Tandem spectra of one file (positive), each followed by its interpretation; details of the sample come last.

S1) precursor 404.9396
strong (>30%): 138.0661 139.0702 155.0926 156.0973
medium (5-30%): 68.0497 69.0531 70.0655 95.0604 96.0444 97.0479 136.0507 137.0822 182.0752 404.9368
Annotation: Low-mass fragments fit 155.0926 C6H11N4O+, 138.0661 C6H8N3O+, 137.0822 C6H9N4+, 96.0444 C5H6NO+, 95.0604 C5H7N2+, 70.0655 C4H8N+, 68.0497 C4H6N+. Formula: undetermined. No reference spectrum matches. Elutes at 3.3 min.

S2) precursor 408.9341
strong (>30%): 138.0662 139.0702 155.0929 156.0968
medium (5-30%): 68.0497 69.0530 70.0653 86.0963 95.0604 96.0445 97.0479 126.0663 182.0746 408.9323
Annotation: Low-mass fragments fit 155.0929 C6H11N4O+, 138.0662 C6H8N3O+, 126.0663 C5H8N3O+, 96.0445 C5H6NO+, 95.0604 C5H7N2+, 86.0963 C5H12N+, 70.0653 C4H8N+, 68.0497 C4H6N+. Formula: undetermined. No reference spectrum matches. Elutes at 3.3 min.

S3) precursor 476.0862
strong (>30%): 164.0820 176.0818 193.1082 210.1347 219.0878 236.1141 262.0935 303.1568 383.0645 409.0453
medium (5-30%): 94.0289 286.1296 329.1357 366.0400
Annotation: Low-mass fragments fit 94.0289 C5H4NO+. Formula: undetermined. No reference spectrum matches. Elutes at 3.3 min.

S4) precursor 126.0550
strong (>30%): 80.0496 [C5H6N+ (loss of CH2O2)] 84.9598 98.0600 [C5H8NO+ (loss of CO)] 126.0549 [precursor]
medium (5-30%): 53.0391 [C4H5+ (loss of C2H3NO2)] 56.9652 69.0338 [C4H5O+ (loss of C2H3NO)] 102.9702 120.9808
Annotation: Likely formula C6H7NO2 ([M+H]+, ion C6H8NO2+). Confidence 0.72. Elutes at 3.2 min.

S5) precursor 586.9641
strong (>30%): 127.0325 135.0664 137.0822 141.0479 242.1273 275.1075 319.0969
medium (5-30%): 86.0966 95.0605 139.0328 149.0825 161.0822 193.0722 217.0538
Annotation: Low-mass fragments fit 161.0822 C8H9N4+, 149.0825 C7H9N4+, 137.0822 C6H9N4+, 135.0664 C6H7N4+, 95.0605 C5H7N2+, 86.0966 C5H12N+. Formula: undetermined. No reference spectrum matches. Elutes at 3.2 min.

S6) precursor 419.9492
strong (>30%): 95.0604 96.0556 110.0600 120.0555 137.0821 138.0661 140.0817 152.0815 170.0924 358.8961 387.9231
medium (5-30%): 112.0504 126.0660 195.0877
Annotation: Losses from the precursor: CH4O to 387.9231. Low-mass fragments fit 170.0924 C7H12N3O2+, 152.0815 C7H10N3O+, 140.0817 C6H10N3O+, 138.0661 C6H8N3O+, 137.0821 C6H9N4+, 126.0660 C5H8N3O+, 120.0555 C6H6N3+, 112.0504 C4H6N3O+, 110.0600 C6H8NO+, 96.0556 C4H6N3+, 95.0604 C5H7N2+. Formula: undetermined. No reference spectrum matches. Elutes at 3.1 min.

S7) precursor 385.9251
strong (>30%): 120.0555 [C6H6N3+] 137.0821 [C6H9N4+]
medium (5-30%): 95.0604 [C5H7N2+] 96.0555 [C4H6N3+]
weak (<5%): 60.0560 110.0711 [C5H8N3+]
Annotation: Likely formula C11H9Br2N5O ([M+H]+, ion C11H10Br2N5O+). Confidence 0.70. Elutes at 3.2 min.

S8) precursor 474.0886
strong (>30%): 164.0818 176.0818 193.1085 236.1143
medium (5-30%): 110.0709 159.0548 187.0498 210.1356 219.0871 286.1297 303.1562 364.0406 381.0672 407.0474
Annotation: Low-mass fragments fit 159.0548 C9H7N2O+, 110.0709 C5H8N3+. Formula: undetermined. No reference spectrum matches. Elutes at 3.3 min.

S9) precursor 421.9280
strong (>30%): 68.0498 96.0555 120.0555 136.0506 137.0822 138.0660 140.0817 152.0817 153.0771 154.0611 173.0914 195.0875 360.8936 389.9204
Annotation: Low-mass fragments fit 154.0611 C6H8N3O2+, 153.0771 C6H9N4O+, 152.0817 C7H10N3O+, 140.0817 C6H10N3O+, 138.0660 C6H8N3O+, 137.0822 C6H9N4+, 120.0555 C6H6N3+, 96.0555 C4H6N3+, 68.0498 C4H6N+. Formula: undetermined. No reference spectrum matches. Elutes at 3.0 min.

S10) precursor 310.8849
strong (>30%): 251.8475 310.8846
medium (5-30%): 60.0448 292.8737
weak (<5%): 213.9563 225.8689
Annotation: Reads as inorganic or metal-containing ion. Confidence 0.80. Elutes at 3.1 min.

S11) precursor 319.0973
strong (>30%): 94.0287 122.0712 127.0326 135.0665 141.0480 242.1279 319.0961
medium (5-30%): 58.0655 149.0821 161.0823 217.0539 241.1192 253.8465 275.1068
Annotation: Losses from the precursor: CO2 to 275.1068. Low-mass fragments fit 161.0823 C8H9N4+, 149.0821 C7H9N4+, 135.0665 C6H7N4+, 122.0712 C6H8N3+, 94.0287 C5H4NO+, 58.0655 C3H8N+. Formula: undetermined. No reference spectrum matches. Elutes at 3.2 min.

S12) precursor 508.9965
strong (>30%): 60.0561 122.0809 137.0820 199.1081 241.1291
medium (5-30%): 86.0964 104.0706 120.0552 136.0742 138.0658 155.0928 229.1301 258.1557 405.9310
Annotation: Low-mass fragments fit 155.0928 C6H11N4O+, 138.0658 C6H8N3O+, 137.0820 C6H9N4+, 122.0809 C4H12NO3+, 120.0552 C6H6N3+, 104.0706 C4H10NO2+, 86.0964 C5H12N+. Often a marker: 86.0964 (leucine or isoleucine immonium); isomers are possible. Formula: undetermined. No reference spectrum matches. Elutes at 3.0 min.

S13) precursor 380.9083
strong (>30%): 68.0498 [C4H6N+]
medium (5-30%): 86.0965 94.0287 [C5H4NO+] 96.0444 [C5H6NO+] 130.1343 176.0818 237.9725 279.8597 [C6H4Br2NO2+] 290.8759 [C7H5Br2N2O+ (loss of C3H6O3)] 344.8872 [C10H7Br2N2O2+ (loss of 2 H2O)] 362.8969 [C10H9Br2N2O3+ (loss of H2O)] 380.9077 [precursor]
weak (<5%): 211.9581 253.8450 [C4H2Br2NO2+]
Annotation: Ion formula probably C10H11Br2N2O4+. Confidence 0.74. Elutes at 3.3 min.

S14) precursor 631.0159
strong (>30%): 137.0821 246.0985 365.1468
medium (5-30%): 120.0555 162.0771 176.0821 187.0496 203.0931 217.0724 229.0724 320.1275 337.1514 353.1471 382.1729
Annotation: Low-mass fragments fit 162.0771 C7H8N5+, 137.0821 C6H9N4+, 120.0555 C6H6N3+. Formula: undetermined. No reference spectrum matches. Elutes at 3.3 min.

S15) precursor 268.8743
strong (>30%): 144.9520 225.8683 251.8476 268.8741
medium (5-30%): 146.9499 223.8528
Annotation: Reads as inorganic or metal-containing ion. Confidence 0.80. Elutes at 3.2 min.

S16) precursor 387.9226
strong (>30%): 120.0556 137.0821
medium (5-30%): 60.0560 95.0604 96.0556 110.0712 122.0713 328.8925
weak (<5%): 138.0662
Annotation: Low-mass fragments fit 137.0821 C6H9N4+, 122.0713 C6H8N3+, 120.0556 C6H6N3+, 110.0712 C5H8N3+, 96.0556 C4H6N3+, 95.0604 C5H7N2+. Formula: undetermined. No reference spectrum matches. Elutes at 3.2 min.

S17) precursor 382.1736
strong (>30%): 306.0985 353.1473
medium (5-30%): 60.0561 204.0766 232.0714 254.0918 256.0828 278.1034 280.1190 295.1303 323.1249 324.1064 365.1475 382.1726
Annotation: Losses from the precursor: NH3 to 365.1475. Formula: undetermined. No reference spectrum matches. Elutes at 3.0 min.

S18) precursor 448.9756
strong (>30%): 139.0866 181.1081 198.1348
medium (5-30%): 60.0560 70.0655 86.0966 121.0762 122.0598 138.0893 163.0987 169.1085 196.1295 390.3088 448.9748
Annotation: Low-mass fragments fit 169.1085 C7H13N4O+, 139.0866 C7H11N2O+, 122.0598 C7H8NO+, 121.0762 C7H9N2+, 86.0966 C5H12N+, 70.0655 C4H8N+. Formula: undetermined. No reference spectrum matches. Elutes at 3.1 min.

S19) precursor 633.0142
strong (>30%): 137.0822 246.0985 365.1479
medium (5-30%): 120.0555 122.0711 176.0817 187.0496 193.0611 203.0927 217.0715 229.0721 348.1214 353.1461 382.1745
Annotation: Low-mass fragments fit 137.0822 C6H9N4+, 122.0711 C6H8N3+, 120.0555 C6H6N3+. Formula: undetermined. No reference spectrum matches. Elutes at 3.2 min.

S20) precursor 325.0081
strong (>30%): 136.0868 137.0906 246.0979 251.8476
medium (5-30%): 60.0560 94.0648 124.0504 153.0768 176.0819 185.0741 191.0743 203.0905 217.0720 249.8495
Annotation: Low-mass fragments fit 124.0504 C5H6N3O+, 94.0648 C6H8N+. Formula: undetermined. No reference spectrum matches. Elutes at 3.0 min.

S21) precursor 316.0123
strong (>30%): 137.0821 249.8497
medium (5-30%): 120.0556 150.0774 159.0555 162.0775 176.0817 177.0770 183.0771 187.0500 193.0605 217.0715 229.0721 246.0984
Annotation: Formula: undetermined. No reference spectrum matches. Elutes at 3.2 min.

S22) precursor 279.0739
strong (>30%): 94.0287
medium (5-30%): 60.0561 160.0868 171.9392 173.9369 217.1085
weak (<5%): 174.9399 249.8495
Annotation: Low-mass fragments fit 160.0868 C9H10N3+, 94.0287 C5H4NO+. Formula: undetermined. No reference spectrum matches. Elutes at 3.0 min.

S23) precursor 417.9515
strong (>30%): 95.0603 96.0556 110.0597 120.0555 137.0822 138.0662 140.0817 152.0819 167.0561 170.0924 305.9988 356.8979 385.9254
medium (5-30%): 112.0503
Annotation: Losses from the precursor: CH4O to 385.9254. Low-mass fragments fit 170.0924 C7H12N3O2+, 167.0561 C6H7N4O2+, 152.0819 C7H10N3O+, 140.0817 C6H10N3O+, 138.0662 C6H8N3O+, 137.0822 C6H9N4+, 120.0555 C6H6N3+, 112.0503 C4H6N3O+, 110.0597 C6H8NO+, 96.0556 C4H6N3+, 95.0603 C5H7N2+. Formula: undetermined. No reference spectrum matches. Elutes at 3.1 min.

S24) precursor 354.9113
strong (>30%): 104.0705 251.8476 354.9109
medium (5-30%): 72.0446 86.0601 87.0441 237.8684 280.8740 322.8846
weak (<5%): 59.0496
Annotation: Losses from the precursor: CH4O to 322.8846. Low-mass fragments fit 104.0705 C4H10NO2+, 87.0441 C4H7O2+, 86.0601 C4H8NO+, 72.0446 C3H6NO+. Formula: undetermined. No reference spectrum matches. Elutes at 3.1 min.

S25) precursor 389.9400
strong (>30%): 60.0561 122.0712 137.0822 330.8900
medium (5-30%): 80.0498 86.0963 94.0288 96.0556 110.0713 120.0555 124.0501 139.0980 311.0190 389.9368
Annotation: Low-mass fragments fit 139.0980 C6H11N4+, 137.0822 C6H9N4+, 124.0501 C5H6N3O+, 122.0712 C6H8N3+, 120.0555 C6H6N3+, 110.0713 C5H8N3+, 96.0556 C4H6N3+, 94.0288 C5H4NO+, 86.0963 C5H12N+, 80.0498 C5H6N+. Formula candidates: C13H11BrCl2N3O2+, score 0.15. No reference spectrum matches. Elutes at 3.3 min.

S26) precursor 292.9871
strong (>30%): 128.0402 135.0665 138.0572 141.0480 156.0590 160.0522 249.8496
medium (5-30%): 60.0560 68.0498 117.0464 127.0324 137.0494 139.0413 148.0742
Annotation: Low-mass fragments fit 68.0498 C4H6N+. Formula: undetermined. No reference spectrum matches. Elutes at 3.1 min.

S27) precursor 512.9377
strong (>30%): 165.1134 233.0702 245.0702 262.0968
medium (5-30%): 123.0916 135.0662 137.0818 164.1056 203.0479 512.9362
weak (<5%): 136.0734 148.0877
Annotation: Low-mass fragments fit 165.1134 C8H13N4+, 137.0818 C6H9N4+, 135.0662 C6H7N4+, 123.0916 C7H11N2+. Formula: undetermined. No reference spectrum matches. Elutes at 3.1 min.

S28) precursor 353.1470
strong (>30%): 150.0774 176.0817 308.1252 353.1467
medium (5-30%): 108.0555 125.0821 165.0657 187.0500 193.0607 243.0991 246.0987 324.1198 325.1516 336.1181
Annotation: Losses from the precursor: CO to 325.1516, CH3NO to 308.1252. Low-mass fragments fit 150.0774 C6H8N5+, 125.0821 C5H9N4+, 108.0555 C5H6N3+. Formula candidates: C16H17N8O2+, score 0.46. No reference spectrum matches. Elutes at 3.2 min.

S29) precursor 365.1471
strong (>30%): 306.0981 [C16H12N5O2+ (loss of CH5N3)]
medium (5-30%): 60.0561 86.0965 100.0503 [C3H6N3O+] 110.0713 [C5H8N3+] 204.0771 [C10H10N3O2+] 232.0711 [C9H8N6O2+•] 254.0912 [C12H10N6O+•] 256.0831 [C12H10N5O2+] 295.1296 [C15H15N6O+ (loss of C2H2N2O)] 324.1064 357.8040 365.1469 [precursor]
weak (<5%): 246.0982 [C11H12N5O2+]
Annotation: Likely formula C17H16N8O2 ([M+H]+, ion C17H17N8O2+). This scan alone may not settle the call. Confidence 0.72. Elutes at 3.0 min.

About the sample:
Source given for the study: environmental samples
Acquired on: Q Exactive
Method: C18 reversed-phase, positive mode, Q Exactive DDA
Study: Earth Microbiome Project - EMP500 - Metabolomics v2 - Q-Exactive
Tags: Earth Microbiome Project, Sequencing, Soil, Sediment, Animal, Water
